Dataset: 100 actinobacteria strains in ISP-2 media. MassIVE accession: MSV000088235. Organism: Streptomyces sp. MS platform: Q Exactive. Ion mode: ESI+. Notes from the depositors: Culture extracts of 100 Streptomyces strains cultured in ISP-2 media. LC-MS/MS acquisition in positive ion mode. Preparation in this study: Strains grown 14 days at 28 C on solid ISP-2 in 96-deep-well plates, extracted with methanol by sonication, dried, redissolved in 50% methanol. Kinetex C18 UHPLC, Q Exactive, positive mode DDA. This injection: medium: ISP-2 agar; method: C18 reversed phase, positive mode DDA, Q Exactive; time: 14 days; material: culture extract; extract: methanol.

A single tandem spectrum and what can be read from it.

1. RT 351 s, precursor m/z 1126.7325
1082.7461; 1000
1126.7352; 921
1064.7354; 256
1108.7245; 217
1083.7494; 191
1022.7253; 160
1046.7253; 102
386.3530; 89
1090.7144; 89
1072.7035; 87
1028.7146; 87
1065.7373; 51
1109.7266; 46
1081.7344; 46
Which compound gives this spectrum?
Tentative composition C59H102N3O17+. The selected precursor is its M+2 isotope peak.
